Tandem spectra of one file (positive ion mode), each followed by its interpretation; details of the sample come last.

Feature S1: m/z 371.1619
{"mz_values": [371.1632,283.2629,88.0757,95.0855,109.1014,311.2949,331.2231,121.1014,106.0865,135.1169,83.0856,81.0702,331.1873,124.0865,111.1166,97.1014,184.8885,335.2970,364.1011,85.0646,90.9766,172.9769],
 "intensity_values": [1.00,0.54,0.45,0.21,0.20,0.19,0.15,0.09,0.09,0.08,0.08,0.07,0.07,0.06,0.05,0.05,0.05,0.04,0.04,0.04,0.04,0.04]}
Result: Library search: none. No formula scored well. tR 10.5 min.

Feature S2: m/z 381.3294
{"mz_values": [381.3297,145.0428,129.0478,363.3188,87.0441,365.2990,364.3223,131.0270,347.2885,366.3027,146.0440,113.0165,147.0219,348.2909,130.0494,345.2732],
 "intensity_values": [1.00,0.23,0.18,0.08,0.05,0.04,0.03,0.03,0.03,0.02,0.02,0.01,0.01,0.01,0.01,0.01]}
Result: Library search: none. No formula scored well. Precursor loses H2O to 363.3188. tR 10.5 min.

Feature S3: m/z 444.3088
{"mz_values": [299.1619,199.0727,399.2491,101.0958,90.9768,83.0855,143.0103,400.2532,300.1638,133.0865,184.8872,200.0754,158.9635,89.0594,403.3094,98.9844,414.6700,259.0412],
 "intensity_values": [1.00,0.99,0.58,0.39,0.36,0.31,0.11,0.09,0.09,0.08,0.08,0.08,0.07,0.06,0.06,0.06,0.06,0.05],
 "ann": ["C12H28O6P+ (C8H19NO lost)","C6H16O5P+","C18H40O7P+ (C2H7N lost)","C6H13O+","","C6H11+","C2H8O5P+","","","C6H13O3+","","","","C4H9O2+","","H4O4P+","",""]}
Result: Ion C20H47NO7P+, likely [M+NH4]+ of C20H43O7P; structure open. tR 10.5 min.
Possible structures for C20H43O7P [M+NH4]+ (probability): CCCCCCOCCOP(=O)(OCCOCCCC)OCCOCCCC (in silico) (0.10) | not listed (0.90)

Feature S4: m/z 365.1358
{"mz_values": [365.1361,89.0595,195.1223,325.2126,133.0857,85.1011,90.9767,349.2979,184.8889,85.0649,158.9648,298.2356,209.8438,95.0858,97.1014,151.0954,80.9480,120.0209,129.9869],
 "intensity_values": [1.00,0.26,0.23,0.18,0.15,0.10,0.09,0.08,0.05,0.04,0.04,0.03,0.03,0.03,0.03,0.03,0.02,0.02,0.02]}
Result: Best ion formula, uncertain: C20H22NaO5+. Another ion of the same compound would help confirm this. tR 10.5 min.

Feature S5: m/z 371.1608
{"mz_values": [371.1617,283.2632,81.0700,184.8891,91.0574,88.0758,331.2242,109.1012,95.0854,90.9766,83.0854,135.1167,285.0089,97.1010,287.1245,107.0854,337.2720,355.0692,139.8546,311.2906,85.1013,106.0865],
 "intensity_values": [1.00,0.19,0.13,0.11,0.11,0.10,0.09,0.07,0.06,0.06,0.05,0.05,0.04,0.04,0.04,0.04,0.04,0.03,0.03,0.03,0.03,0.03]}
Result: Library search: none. No formula scored well. tR 10.5 min.

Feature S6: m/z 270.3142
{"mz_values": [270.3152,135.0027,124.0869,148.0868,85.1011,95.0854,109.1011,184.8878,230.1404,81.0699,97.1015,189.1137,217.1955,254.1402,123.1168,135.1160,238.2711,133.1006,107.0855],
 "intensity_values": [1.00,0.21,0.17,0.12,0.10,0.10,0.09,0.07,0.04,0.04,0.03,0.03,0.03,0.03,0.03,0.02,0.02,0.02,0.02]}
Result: Ion C18H40N+, likely [M+NH4]+ of C18H36; structure open. tR 10.6 min.

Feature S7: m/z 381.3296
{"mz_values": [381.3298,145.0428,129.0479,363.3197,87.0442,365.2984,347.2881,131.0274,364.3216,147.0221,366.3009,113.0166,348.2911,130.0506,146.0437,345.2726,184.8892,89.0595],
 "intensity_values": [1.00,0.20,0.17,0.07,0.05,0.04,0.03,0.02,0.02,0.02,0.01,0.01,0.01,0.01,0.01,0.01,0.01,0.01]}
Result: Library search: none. No formula scored well. Precursor loses H2O to 363.3197. tR 10.6 min.

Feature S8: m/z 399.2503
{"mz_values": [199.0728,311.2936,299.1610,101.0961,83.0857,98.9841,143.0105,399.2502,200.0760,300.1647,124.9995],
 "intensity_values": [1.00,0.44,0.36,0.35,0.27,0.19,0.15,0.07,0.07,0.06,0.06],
 "ann": ["C6H16O5P+","","C12H28O6P+ (*OP(=O)(OCCOCCCC)OCCOCCCC)","C6H13O+ (*CCOCCCC)","C6H11+","H4O4P+","C2H8O5P+","C18H40O7P+ (precursor)","","","C2H6O4P+"]}
Result: Likely Tri(butoxyethyl)phosphate, CCCCOCCOP(=O)(OCCOCCCC)OCCOCCCC (C18H39O7P, [M+H]+). tR 10.6 min.
Possible structures for C18H39O7P [M+H]+ (probability): Tri(butoxyethyl)phosphate, CCCCOCCOP(=O)(OCCOCCCC)OCCOCCCC (0.87) | not listed (0.13)

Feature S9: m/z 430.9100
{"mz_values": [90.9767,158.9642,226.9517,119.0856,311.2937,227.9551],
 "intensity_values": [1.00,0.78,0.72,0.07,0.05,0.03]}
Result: Likely inorganic or metal-containing ion. tR 10.6 min.

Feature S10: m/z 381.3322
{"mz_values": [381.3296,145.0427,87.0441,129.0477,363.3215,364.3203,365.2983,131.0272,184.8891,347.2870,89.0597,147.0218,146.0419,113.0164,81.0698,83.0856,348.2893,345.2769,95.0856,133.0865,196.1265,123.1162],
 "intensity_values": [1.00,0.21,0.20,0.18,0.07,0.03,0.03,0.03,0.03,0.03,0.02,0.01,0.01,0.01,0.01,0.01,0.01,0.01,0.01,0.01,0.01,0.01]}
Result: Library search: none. No formula scored well. Precursor loses H2O to 363.3215. tR 10.8 min.

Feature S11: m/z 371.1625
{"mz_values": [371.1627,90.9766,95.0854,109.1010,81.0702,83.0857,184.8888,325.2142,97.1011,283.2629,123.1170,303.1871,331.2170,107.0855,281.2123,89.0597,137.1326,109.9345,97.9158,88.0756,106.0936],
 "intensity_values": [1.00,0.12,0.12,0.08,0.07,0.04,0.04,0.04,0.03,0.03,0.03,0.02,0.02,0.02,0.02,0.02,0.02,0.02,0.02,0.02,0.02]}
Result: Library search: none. No formula scored well. tR 10.8 min.

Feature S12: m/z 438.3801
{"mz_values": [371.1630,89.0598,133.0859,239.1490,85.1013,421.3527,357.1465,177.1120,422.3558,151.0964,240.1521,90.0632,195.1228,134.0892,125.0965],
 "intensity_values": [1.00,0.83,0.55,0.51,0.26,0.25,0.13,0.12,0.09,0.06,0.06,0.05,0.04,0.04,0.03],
 "ann": ["","","","C10H23O6+ (C13H29N lost)","C6H13+","C23H49O6+ (NH3 lost)","","","","C6H15O4+","","","C8H19O5+","",""]}
Result: Ion C23H52NO6+, likely [M+NH4]+ of C23H48O6; structure open. tR 10.9 min.
Possible structures for C23H48O6 [M+NH4]+ (probability): 2-[2-[2-[2-(2-tridecoxyethoxy)ethoxy]ethoxy]ethoxy]ethanol, CCCCCCCCCCCCCOCCOCCOCCOCCOCCO (0.30) | not listed (0.70)

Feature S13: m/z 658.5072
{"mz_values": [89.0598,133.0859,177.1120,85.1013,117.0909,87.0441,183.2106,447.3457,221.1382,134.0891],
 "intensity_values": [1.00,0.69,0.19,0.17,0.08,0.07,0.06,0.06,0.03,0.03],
 "ann": ["C4H9O2+","C6H13O3+","C8H17O4+","C6H13+","C6H13O2+","C4H7O2+","C13H27+","","",""]}
Result: Tentatively C13-Alcohol-10-ethoxylate, CCCCCCCCCCCCCOCCOCCOCCOCCOCCOCCOCCOCCOCCOCCO or a related isomer (C33H68O11, [M+NH4]+). Class: Organooxygen compounds. tR 10.9 min.
Possible structures for C33H68O11 [M+NH4]+ (probability): C13-Alcohol-10-ethoxylate, CCCCCCCCCCCCCOCCOCCOCCOCCOCCOCCOCCOCCOCCOCCO (0.41) | CC(C)CCCCCCCCCCOCCOCCOCCOCCOCCOCCOCCOCCOCCOCCO (0.05) | not listed (0.54)

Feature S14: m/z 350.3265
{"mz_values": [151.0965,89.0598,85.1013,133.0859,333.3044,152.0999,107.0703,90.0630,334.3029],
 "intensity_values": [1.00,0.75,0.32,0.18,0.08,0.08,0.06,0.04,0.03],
 "ann": ["C6H15O4+ (C13H29N lost)","","C6H13+","","","","C4H11O3+","",""]}
Result: Tentatively 2-[2-(2-tridecoxyethoxy)ethoxy]ethanol, CCCCCCCCCCCCCOCCOCCOCCO or a related isomer (C19H40O4, [M+NH4]+). tR 10.9 min.
Possible structures for C19H40O4 [M+NH4]+ (probability): 2-[2-(2-tridecoxyethoxy)ethoxy]ethanol, CCCCCCCCCCCCCOCCOCCOCCO (0.56) | 2-[2-[2-(11-methyldodecoxy)ethoxy]ethoxy]ethanol, CC(C)CCCCCCCCCCOCCOCCOCCO (0.07) | not listed (0.37)

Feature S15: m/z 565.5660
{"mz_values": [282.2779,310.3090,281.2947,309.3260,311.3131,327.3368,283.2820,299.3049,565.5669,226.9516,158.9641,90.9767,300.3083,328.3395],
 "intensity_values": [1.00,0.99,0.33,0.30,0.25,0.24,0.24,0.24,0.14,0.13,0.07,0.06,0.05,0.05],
 "ann": ["C18H36NO+","C20H40NO+","C18H37N2+","C20H41N2+","","C20H43N2O+","","C18H39N2O+","C36H73N2O2+ (precursor)","","","","",""]}
Result: Likely N-[2-(hexadecanoylamino)ethyl]octadecanamide, CCCCCCCCCCCCCCCCCC(=O)NCCNC(=O)CCCCCCCCCCCCCCC or a close isomer (C36H72N2O2, [M+H]+). tR 10.9 min.
Possible structures for C36H72N2O2 [M+H]+ (probability): N-[2-(hexadecanoylamino)ethyl]octadecanamide, CCCCCCCCCCCCCCCCCC(=O)NCCNC(=O)CCCCCCCCCCCCCCC (0.73) | not listed (0.27)

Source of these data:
Acquired on: Q Exactive
Study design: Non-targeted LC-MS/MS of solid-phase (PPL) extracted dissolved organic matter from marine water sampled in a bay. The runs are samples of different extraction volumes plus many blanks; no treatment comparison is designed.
Run type: blank
Method: positive mode
Study: Marine DOM Hawaii K-Bay Survey
Keywords: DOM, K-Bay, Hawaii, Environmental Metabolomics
